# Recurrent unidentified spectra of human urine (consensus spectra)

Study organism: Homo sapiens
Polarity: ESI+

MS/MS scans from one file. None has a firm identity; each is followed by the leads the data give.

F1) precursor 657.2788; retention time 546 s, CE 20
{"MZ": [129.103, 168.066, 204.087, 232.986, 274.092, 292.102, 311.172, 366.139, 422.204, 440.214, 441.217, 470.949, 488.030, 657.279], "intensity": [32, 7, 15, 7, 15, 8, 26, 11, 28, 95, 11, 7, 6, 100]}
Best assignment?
By mass alone: 168.066 C8H10NO3+, 129.103 C6H13N2O+.

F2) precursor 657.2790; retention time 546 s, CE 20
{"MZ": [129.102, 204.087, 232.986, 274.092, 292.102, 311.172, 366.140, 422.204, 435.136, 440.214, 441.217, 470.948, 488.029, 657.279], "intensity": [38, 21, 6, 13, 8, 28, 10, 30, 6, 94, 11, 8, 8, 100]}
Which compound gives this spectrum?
By mass alone: 129.102 C6H13N2O+.

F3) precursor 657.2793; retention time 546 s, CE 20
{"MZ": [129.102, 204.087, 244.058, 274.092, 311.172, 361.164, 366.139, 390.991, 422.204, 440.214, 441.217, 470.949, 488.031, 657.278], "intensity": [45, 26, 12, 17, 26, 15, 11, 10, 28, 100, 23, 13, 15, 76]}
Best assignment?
By mass alone: 129.102 C6H13N2O+.

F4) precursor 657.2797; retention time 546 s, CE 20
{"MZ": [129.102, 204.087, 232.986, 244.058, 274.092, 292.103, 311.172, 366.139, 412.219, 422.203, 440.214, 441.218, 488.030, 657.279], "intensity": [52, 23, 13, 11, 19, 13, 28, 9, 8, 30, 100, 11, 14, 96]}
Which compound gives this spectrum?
By mass alone: 129.102 C6H13N2O+.

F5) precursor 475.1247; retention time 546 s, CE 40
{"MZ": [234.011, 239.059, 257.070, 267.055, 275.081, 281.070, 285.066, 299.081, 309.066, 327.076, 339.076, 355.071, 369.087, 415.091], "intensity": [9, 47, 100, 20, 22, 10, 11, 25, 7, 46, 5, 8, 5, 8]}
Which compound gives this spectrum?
No annotation.

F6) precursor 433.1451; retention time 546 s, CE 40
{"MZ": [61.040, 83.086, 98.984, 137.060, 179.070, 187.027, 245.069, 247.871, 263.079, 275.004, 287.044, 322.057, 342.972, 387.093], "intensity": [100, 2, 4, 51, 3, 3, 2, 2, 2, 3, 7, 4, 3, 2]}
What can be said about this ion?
Formula candidates: C17H25N2O11+, score 0.18. By mass alone: 137.060 C8H9O2+.

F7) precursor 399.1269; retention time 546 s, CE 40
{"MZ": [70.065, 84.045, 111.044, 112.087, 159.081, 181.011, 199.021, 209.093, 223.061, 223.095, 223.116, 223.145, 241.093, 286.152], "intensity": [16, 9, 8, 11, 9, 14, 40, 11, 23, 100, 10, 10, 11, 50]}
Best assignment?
Mass differences fit C6H8O6 to 223.095. By mass alone: 112.087 C5H10N3+, 111.044 C6H7O2+, 84.045 C4H6NO+, 70.065 C4H8N+. Often a marker: 70.065 (proline immonium); isomers are possible.

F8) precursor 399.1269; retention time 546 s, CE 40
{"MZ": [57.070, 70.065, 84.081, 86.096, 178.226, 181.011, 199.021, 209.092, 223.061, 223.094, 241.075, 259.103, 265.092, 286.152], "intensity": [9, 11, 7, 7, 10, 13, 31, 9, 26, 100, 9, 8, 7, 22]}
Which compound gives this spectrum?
Mass differences fit C6H8O6 to 223.094. By mass alone: 86.096 C5H12N+, 84.081 C5H10N+, 70.065 C4H8N+, 57.070 C4H9+.

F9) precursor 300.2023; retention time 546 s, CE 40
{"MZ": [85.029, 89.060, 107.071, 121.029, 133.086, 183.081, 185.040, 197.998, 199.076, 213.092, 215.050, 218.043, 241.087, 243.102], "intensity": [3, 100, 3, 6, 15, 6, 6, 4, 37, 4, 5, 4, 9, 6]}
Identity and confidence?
[M+NH4]+ of C12H26O7; best candidate, uncertain: Hexaethylene glycol, OCCOCCOCCOCCOCCOCCO. Class: Organooxygen compounds. Confidence 0.62.
Annotated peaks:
- 89.060 C4H9O2+
- 121.029 C7H5O2+
- 133.086 C6H13O3+
Possible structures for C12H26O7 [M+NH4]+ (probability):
- Hexaethylene glycol, OCCOCCOCCOCCOCCOCCO 62%
- something else 38%

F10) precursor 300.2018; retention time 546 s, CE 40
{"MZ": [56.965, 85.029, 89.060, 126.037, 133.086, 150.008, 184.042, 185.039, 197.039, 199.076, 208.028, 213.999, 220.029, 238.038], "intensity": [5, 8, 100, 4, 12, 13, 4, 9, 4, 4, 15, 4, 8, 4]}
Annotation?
[M+NH4]+ of C12H26O7; best candidate, uncertain: Hexaethylene glycol, OCCOCCOCCOCCOCCOCCO. This scan alone may not settle the call. Confidence 0.58.
Annotated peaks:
- 85.029 C4H5O2+
- 89.060 C4H9O2+
- 133.086 C6H13O3+
Possible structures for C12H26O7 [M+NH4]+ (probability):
- Hexaethylene glycol, OCCOCCOCCOCCOCCOCCO 58%
- something else 42%

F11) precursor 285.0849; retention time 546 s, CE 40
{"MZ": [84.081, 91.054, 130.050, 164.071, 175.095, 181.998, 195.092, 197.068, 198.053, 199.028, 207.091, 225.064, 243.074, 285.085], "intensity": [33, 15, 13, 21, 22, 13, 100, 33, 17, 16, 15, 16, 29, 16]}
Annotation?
C13H14N2NaO4+; most likely C13H14N2O4 as [M+Na]+. No structure assigned. Confidence 0.79.
Annotated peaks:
- 84.081 C5H10N+
- 91.054 C7H7+
- 130.050 C5H8NO3+
- 164.071 C9H10NO2+
- 197.068 C10H10N2NaO+ (loss of C3H4O3)
- 198.053 C10H9NNaO2+ (loss of C3H5NO2)
- 225.064 C11H10N2NaO2+ (loss of C2H4O2)
- 243.074 C11H12N2NaO3+ (loss of C2H2O)
- 285.085 C13H14N2NaO4+ precursor

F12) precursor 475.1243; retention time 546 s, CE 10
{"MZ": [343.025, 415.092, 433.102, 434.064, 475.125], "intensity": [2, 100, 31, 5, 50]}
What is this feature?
No confident match or formula.

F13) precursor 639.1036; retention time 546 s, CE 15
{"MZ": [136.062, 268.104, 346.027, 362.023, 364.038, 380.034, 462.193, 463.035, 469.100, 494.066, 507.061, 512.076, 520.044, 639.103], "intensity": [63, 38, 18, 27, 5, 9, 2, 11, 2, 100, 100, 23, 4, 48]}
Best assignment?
Mass differences fit C5H8O4 to 507.061. By mass alone: 136.062 C5H6N5+. Often a marker: 136.062 (protonated adenine); isomers are possible.

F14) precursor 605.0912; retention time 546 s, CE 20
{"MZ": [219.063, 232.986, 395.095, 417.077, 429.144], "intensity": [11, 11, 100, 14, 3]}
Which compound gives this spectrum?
Formula candidates: C20H28N2NaO14P2+, score 0.12.

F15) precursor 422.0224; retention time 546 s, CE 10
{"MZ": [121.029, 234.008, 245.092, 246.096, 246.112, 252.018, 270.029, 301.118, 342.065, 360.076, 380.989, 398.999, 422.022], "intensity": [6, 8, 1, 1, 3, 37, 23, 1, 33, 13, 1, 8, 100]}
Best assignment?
Formula candidates: C8H19NNaO13P2+, score 0.18. Mass differences fit SO3 to 342.065.

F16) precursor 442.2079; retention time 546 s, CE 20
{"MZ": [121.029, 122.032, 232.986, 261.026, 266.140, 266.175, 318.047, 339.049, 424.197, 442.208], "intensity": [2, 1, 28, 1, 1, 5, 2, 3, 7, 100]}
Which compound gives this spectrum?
Mass differences fit H2O to 424.197, C6H8O6 to 266.175.

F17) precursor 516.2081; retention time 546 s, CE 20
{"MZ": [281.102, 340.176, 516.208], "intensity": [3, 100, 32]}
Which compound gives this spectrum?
C23H34NO12+; most likely C23H33NO12 as [M+H]+. No structure assigned. Confidence 0.71.
Annotated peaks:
- 340.176 C17H26NO6+
- 516.208 C23H34NO12+ precursor

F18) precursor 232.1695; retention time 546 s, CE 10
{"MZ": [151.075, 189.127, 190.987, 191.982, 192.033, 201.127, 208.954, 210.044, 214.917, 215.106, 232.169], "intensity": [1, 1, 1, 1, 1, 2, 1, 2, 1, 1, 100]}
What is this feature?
Best ion formula, uncertain: C15H22NO+. This scan alone may not settle the call.

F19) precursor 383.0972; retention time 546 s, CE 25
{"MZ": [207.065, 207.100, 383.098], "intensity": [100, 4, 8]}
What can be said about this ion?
Best ion formula, uncertain: C17H19O10+. This scan alone may not settle the call. Confidence 0.71.
Annotated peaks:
- 207.065 C11H11O4+
- 383.098 C17H19O10+ precursor
Possible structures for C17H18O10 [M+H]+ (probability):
- COc1ccc2c(C)cc(=O)oc2c1OC1OC(C(=O)O)C(O)C(O)C1O 17%
- COc1cc(OC2OC(C(=O)O)C(O)C(O)C2O)cc2oc(=O)cc(C)c12 9%
- COc1cc(OC2OC(C(=O)O)C(O)C(O)C2O)c2c(C)cc(=O)oc2c1 6%
- something else 68%

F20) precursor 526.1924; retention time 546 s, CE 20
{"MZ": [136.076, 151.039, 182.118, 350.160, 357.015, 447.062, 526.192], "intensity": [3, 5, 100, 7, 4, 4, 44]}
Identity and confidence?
C24H32NO12+; most likely C24H31NO12 as [M+H]+. No structure assigned. Confidence 0.86.
Annotated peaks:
- 151.039 C8H7O3+
- 182.118 C10H16NO2+
- 350.160 C18H24NO6+
- 526.192 C24H32NO12+ precursor

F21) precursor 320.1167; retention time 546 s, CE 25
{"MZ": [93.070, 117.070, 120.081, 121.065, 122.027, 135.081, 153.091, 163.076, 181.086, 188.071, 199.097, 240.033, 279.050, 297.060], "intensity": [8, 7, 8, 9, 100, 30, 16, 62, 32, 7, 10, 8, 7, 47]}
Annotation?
C13H22NO6S+; most likely C13H21NO6S as [M+H]+. No structure assigned. Class: Carboxylic acids and derivatives. Confidence 0.84.
Annotated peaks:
- 93.070 C7H9+
- 117.070 C9H9+
- 120.081 C8H10N+
- 121.065 C8H9O+
- 122.027 C3H8NO2S+
- 135.081 C9H11O+
- 153.091 C9H13O2+
- 163.076 C10H11O2+
- 181.086 C10H13O3+
- 188.071 C11H10NO2+
- 199.097 C10H15O4+
- 240.033 C10H10NO4S+ (loss of C3H12O2)
Possible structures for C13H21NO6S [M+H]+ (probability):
- NC(CSC(C=CCCCCC(=O)O)CC(=O)O)C(=O)O (in silico) 12%
- something else 88%

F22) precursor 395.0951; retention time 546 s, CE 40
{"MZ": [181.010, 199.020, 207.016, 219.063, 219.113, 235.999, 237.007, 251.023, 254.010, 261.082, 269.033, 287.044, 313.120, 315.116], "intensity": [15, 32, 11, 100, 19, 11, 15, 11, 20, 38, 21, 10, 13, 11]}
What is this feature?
The ion is C16H20NaO10+. This scan alone may not settle the call.

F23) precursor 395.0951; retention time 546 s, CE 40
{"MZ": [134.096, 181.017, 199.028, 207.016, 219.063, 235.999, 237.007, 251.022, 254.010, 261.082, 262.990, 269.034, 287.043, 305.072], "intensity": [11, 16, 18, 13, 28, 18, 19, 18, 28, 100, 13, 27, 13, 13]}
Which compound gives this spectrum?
The ion is C16H20NaO10+. This scan alone may not settle the call.

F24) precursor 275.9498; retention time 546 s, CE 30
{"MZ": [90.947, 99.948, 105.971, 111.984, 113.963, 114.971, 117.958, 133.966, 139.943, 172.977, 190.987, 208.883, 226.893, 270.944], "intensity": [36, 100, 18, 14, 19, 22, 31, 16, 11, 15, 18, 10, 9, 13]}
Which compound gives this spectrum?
Likely inorganic or metal-containing ion. Confidence 0.80.

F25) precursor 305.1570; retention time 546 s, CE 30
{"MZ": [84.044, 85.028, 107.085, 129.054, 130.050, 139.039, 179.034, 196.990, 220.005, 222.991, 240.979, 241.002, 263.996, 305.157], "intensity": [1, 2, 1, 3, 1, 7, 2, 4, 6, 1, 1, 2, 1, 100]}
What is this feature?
Best ion formula, uncertain: C12H26NaO7+. This ion alone may not settle the call.

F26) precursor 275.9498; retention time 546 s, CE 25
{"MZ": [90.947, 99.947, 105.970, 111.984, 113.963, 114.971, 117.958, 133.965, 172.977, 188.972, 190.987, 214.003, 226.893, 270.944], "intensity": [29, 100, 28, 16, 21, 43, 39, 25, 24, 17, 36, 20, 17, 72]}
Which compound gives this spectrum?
Likely inorganic or metal-containing ion. Confidence 0.80.

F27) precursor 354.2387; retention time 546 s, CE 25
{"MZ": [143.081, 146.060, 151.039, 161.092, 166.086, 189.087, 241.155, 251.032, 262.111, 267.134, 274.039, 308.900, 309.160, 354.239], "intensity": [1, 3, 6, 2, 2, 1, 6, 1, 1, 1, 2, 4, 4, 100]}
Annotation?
C18H32N3O4+; most likely C18H31N3O4 as [M+H]+. No structure assigned. This scan alone may not settle the call. Confidence 0.77.
Annotated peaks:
- 143.081 C6H11N2O2+
- 146.060 C9H8NO+
- 151.039 C8H7O3+
- 161.092 C6H13N2O3+
- 166.086 C9H12NO2+
- 189.087 C7H13N2O4+
- 241.155 C12H21N2O3+
- 267.134 C13H19N2O4+ (loss of C5H13N)
- 354.239 C18H32N3O4+ precursor

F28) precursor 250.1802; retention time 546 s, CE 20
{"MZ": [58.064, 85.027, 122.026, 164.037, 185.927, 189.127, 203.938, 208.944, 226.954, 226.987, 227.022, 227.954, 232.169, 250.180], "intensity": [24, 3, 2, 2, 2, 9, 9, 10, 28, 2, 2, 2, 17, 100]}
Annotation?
C15H24NO2+; most likely C15H23NO2 as [M+H]+. No structure assigned.

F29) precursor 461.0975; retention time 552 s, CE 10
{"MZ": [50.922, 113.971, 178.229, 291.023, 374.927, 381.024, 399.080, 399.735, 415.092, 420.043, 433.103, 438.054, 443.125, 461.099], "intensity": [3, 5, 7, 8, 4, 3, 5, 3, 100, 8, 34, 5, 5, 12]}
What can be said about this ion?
Formula candidates: C16H21N4O10S+, score 0.08. Mass differences fit CO to 433.103, CH2O2 to 415.092.
